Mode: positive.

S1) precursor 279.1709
weak (0-8%)	279.169 [C15H23N2O3+ precursor]
medium (8-33%)	120.081 [C8H10N+], 166.086 [C9H12NO2+]
strong (33-100%)	86.097 [C5H12N+]
Annotation?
Likely H-Leu-Phe-OH, CC(C)CC(N)C(=O)NC(Cc1ccccc1)C(=O)O or a close isomer (C15H22N2O3, [M+H]+). Confidence 0.74. It comes off at 4.5 min.
Possible structures for C15H22N2O3 [M+H]+ (probability): 26% H-Leu-Phe-OH, CC(C)CC(N)C(=O)NC(Cc1ccccc1)C(=O)O; 6% H-Ile-Phe, CCC(C)C(N)C(=O)NC(Cc1ccccc1)C(=O)O; 68% not listed

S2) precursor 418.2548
weak (0-8%)	82.066 [C5H8N+], 84.081 [C5H10N+], 112.112, 169.134 [C9H17N2O+], 195.149 [C11H19N2O+], 400.244
medium (8-33%)	86.097 [C5H12N+], 132.102 [C6H14NO2+], 158.118 [C8H16NO2+], 213.160 [C11H21N2O2+], 215.139 [C10H19N2O3+], 241.155 [C12H21N2O3+], 418.249
strong (33-100%)	100.076 [C5H10NO+], 259.165 [C12H23N2O4+]
Which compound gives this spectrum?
Best ion formula, uncertain: C19H36N3O7+. Confidence 0.58. It comes off at 4.5 min.

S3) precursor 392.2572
weak (0-8%)	81.071 [C6H9+], 84.081, 120.081 [C8H10N+], 136.062, 149.024 [C8H5O3+], 150.027, 162.091, 166.086 [C9H12NO2+], 196.094, 249.158, 279.170 [C15H23N2O3+], 293.212
medium (8-33%)	227.176 [C12H23N2O2+], 295.163
strong (33-100%)	86.097 [C5H12N+], 199.181 [C11H23N2O+]
Annotation?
[M+H]+ of C21H33N3O4; a weak lead is Leu-Leu-Phe, CC(C)CC(N)C(=O)NC(CC(C)C)C(=O)NC(Cc1ccccc1)C(=O)O or something close to it. Likely class: Polypeptides. Confidence 0.52. It comes off at 4.5 min.
Possible structures for C21H33N3O4 [M+H]+ (probability): 21% Leu-Leu-Phe, CC(C)CC(N)C(=O)NC(CC(C)C)C(=O)NC(Cc1ccccc1)C(=O)O; 5% Ile-Leu-Phe, CCC(C)C(N)C(=O)NC(CC(C)C)C(=O)NC(Cc1ccccc1)C(=O)O; 5% Leu-Ile-Phe, CCC(C)C(NC(=O)C(N)CC(C)C)C(=O)NC(Cc1ccccc1)C(=O)O; 4% Ile-Ile-Phe, CCC(C)C(N)C(=O)NC(C(=O)NC(Cc1ccccc1)C(=O)O)C(C)CC; 65% not listed

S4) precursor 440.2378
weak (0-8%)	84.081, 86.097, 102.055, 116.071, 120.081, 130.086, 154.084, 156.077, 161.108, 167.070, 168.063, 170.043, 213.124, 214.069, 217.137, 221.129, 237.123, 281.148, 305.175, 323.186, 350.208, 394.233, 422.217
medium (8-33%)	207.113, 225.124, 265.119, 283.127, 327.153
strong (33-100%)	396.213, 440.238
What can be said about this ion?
Low-mass fragments fit 161.108 C10H13N2+, 116.071 C5H10NO2+, 86.097 C5H12N+, 84.081 C5H10N+. It comes off at 4.5 min.

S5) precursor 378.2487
medium (8-33%)	79.055 [C6H7+], 81.034 [C5H5O+], 83.050 [C5H7O+], 86.097, 88.113, 93.070 [C7H9+], 95.050 [C6H7O+], 97.065 [C6H9O+], 97.102 [C7H13+], 105.070 [C8H9+], 107.086 [C8H11+], 109.065 [C7H9O+], 109.102 [C8H13+], 111.081 [C7H11O+], 119.086 [C9H11+], 121.065 [C8H9O+], 121.102 [C9H13+], 123.081 [C8H11O+], 125.096 [C8H13O+], 135.081 [C9H11O+], 137.096 [C9H13O+], 153.091 [C9H13O2+], 159.081 [C11H11O+], 173.116, 189.111, 247.142, 249.148 [C15H21O3+], 271.169
strong (33-100%)	81.071 [C6H9+], 95.086 [C7H11+], 120.081, 219.150, 289.180 [C18H25O3+ (H11NO4 lost)], 307.191 [C18H27O4+ (H9NO3 lost)], 325.201 [C18H29O5+ (2 H2O + NH3 lost)], 332.197
Identity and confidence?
Best ion formula, uncertain: C18H36NO7+. Confidence 0.78. It comes off at 4.6 min.

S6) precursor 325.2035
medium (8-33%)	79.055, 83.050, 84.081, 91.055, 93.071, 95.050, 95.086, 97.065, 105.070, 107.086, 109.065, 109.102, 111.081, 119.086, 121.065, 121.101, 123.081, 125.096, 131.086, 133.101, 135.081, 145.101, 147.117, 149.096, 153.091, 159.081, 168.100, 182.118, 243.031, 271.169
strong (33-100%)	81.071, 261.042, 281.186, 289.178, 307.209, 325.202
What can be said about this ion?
Low-mass fragments fit 147.117 C11H15+, 145.101 C11H13+, 135.081 C9H11O+, 133.101 C10H13+, 131.086 C10H11+, 125.096 C8H13O+, 123.081 C8H11O+, 121.101 C9H13+, 121.065 C8H9O+, 119.086 C9H11+, 111.081 C7H11O+, 109.102 C8H13+, 109.065 C7H9O+, 107.086 C8H11+, 105.070 C8H9+, 97.065 C6H9O+, 95.086 C7H11+, 95.050 C6H7O+, 93.071 C7H9+, 91.055 C7H7+, 84.081 C5H10N+, 83.050 C5H7O+, 81.071 C6H9+, 79.055 C6H7+. It comes off at 4.6 min.

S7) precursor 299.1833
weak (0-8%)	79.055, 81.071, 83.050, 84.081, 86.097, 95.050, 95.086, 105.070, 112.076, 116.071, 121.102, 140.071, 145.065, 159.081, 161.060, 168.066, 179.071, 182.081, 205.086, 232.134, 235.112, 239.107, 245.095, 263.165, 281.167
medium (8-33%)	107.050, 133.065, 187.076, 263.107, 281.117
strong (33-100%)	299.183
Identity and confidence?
Ion formula C14H28NaO5+; adduct and structure open. Another ion of the same compound would help confirm this. It comes off at 4.6 min.

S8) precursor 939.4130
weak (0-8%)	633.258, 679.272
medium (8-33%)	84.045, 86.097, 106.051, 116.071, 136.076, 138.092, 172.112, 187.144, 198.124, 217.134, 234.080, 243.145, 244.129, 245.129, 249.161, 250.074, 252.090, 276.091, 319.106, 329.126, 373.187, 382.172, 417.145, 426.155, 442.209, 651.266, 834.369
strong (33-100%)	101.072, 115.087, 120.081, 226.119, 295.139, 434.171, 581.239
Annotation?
Low-mass fragments fit 172.112 C12H14N+, 136.076 C8H10NO+, 120.081 C8H10N+, 116.071 C5H10NO2+, 115.087 C5H11N2O+, 106.051 C3H8NO3+, 101.072 C4H9N2O+, 86.097 C5H12N+, 84.045 C4H6NO+. Possible markers: 136.076 (tyrosine immonium), 120.081 (phenylalanine immonium), 86.097 (leucine or isoleucine immonium). It comes off at 4.6 min.

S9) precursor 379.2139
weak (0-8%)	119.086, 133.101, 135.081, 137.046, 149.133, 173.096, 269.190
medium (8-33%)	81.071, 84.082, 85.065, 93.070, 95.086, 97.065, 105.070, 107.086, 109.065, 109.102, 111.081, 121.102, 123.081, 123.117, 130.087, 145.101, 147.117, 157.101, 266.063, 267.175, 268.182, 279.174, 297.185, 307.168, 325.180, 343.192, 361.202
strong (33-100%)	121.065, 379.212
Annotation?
Candidate ion formulas, none certain: C22H27N4O2+ (95% of fragment height). The first would be C22H26N4O2 as [M+H]+. Assuming C22H27N4O2+: peaks explained: 361.202 C22H25N4O+, 343.192 C22H23N4+, 297.185 C20H25O2+, 279.174 C20H23O+, 269.190 C19H25O+, 268.182 C17H22N3+, 267.175 C19H23O+, 173.096 C12H13O+, 157.101 C12H13+, 149.133 C11H17+, 147.117 C11H15+, 145.101 C11H13+, 137.046 C5H5N4O+, 135.081 C9H11O+, 133.101 C10H13+, 130.087 C6H12NO2+, 123.117 C9H15+, 123.081 C8H11O+, 121.102 C9H13+, 121.065 C8H9O+, 119.086 C9H11+, 111.081 C7H11O+, 109.102 C8H13+, 109.065 C7H9O+, 107.086 C8H11+, 105.070 C8H9+, 97.065 C6H9O+, 95.086 C7H11+, 93.070 C7H9+, 85.065 C5H9O+, 84.082 C5H10N+, 81.071 C6H9+. It comes off at 4.6 min.

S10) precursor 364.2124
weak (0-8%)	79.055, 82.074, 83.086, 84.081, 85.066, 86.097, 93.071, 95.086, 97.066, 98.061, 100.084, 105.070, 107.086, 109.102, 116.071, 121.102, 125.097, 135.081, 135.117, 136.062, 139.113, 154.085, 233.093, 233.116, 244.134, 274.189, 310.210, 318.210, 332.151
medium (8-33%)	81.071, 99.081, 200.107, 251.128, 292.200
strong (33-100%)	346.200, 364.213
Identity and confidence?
Low-mass fragments fit 139.113 C9H15O+, 135.117 C10H15+, 135.081 C9H11O+, 125.097 C8H13O+, 121.102 C9H13+, 116.071 C5H10NO2+, 109.102 C8H13+, 107.086 C8H11+, 105.070 C8H9+, 99.081 C6H11O+, 98.061 C5H8NO+, 97.066 C6H9O+, 95.086 C7H11+, 93.071 C7H9+, 86.097 C5H12N+, 85.066 C5H9O+, 84.081 C5H10N+, 83.086 C6H11+, 81.071 C6H9+, 79.055 C6H7+. Possible markers: 84.081 (lysine or pipecolate immonium). It comes off at 4.6 min.

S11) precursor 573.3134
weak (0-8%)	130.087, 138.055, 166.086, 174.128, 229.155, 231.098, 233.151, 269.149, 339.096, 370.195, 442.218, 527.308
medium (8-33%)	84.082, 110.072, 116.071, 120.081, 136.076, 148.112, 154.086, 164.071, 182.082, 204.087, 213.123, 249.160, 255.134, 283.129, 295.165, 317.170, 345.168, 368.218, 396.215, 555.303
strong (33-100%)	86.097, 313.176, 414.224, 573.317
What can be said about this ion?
Candidate ion formulas, none certain: C26H45N4O10+ (96% of fragment height). Losses from the precursor: H2O to 555.303. Low-mass fragments fit 174.128 C12H16N+, 148.112 C10H14N+, 136.076 C8H10NO+, 120.081 C8H10N+, 116.071 C5H10NO2+, 86.097 C5H12N+, 84.082 C5H10N+. Possible markers: 120.081 (phenylalanine immonium), 86.097 (leucine or isoleucine immonium), 84.082 (lysine or pipecolate immonium). It comes off at 4.6 min.

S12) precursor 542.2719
weak (0-8%)	86.061 [C4H8NO+], 116.071 [C5H10NO2+], 136.076, 154.086, 166.087 [C9H12NO2+], 169.134 [C9H17N2O+], 190.107 [C8H16NO4+], 218.102, 279.134, 331.187, 365.171 [C18H25N2O6+]
medium (8-33%)	86.097 [C5H12N+], 99.045 [C5H7O2+], 117.055 [C5H9O3+], 120.081 [C8H10N+], 132.102 [C6H14NO2+], 215.139 [C10H19N2O3+], 524.260 [C25H38N3O9+ (H2O lost)]
strong (33-100%)	187.144 [C9H19N2O2+], 233.150 [C10H21N2O4+], 383.182 [C18H27N2O7+], 542.270 [C25H40N3O10+ precursor]
What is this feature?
C25H40N3O10+; most likely C25H39N3O10 as [M+H]+. No structure assigned. Confidence 0.90. It comes off at 4.7 min.

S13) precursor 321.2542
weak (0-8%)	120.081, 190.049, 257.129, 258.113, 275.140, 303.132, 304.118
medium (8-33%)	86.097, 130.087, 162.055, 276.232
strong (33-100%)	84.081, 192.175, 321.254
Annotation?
Candidate ion formulas, none certain: C19H33N2O2+ (65% of fragment height). Assuming C19H33N2O2+: fragments: 276.232 C18H30NO+, 192.175 C13H22N+, 162.055 C9H8NO2+, 130.087 C6H12NO2+, 120.081 C8H10N+, 86.097 C5H12N+, 84.081 C5H10N+. Losses from the precursor: CH3NO to 276.232. It comes off at 4.7 min.

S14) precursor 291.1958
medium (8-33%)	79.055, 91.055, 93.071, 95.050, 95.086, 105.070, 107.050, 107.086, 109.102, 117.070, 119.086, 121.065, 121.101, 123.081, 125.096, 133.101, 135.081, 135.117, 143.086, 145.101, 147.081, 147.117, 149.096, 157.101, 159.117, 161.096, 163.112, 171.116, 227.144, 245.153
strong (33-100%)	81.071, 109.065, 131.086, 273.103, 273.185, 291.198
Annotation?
Losses from the precursor: H2O to 273.185. Low-mass fragments fit 171.116 C13H15+, 159.117 C12H15+, 157.101 C12H13+, 147.117 C11H15+, 145.101 C11H13+, 143.086 C11H11+, 135.117 C10H15+, 135.081 C9H11O+, 133.101 C10H13+, 131.086 C10H11+, 125.096 C8H13O+, 123.081 C8H11O+, 121.101 C9H13+, 119.086 C9H11+, 117.070 C9H9+, 109.102 C8H13+, 109.065 C7H9O+, 107.086 C8H11+, 107.050 C7H7O+, 105.070 C8H9+, 95.086 C7H11+, 95.050 C6H7O+, 93.071 C7H9+, 91.055 C7H7+, 81.071 C6H9+, 79.055 C6H7+. Possible markers: 91.055 (benzyl or tropylium). It comes off at 4.7 min.

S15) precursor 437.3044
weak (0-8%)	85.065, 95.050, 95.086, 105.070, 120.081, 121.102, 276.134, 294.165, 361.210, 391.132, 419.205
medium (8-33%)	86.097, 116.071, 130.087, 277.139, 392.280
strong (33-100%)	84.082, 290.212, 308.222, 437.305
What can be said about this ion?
Low-mass fragments fit 116.071 C5H10NO2+, 86.097 C5H12N+, 84.082 C5H10N+. Possible markers: 84.082 (lysine or pipecolate immonium). It comes off at 4.7 min.

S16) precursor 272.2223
weak (0-8%)	81.071 [C6H9+], 84.081 [C5H10N+], 86.097 [C5H12N+], 87.100, 88.113 [C5H14N+], 93.071, 95.086, 105.070 [C8H9+], 107.086, 112.113 [C7H14N+], 113.116, 118.087 [C5H12NO2+], 149.097, 166.123, 180.138, 184.133 [C10H18NO2+ (C5H12O lost)], 185.071, 198.149 [C11H20NO2+ (C4H10O lost)], 216.160, 231.077, 236.202, 240.150
medium (8-33%)	158.118 [C8H16NO2+], 159.121
strong (33-100%)	254.212 [C15H28NO2+ (H2O lost)], 272.222 [C15H30NO3+ precursor]
Best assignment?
C15H30NO3+; most likely C15H29NO3 as [M+H]+. No structure assigned. Confidence 0.87. It comes off at 4.7 min.
Possible structures for C15H29NO3 [M+H]+ (probability): 7% CCC(C)CNC(=O)CCCCCCCCC(=O)O (in silico); 3% CCCCCNC(=O)CCCCCCCCC(=O)O (in silico); 90% not listed

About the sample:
Source: Mus musculus
MS platform: Q Exactive
Preparation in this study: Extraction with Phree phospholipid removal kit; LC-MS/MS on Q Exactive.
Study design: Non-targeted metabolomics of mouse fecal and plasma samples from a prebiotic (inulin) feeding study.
Extract: Phree phospholipid removal kit
Material: feces
Treatment: inulin prebiotic
Dataset: Plasma and Fecal Samples
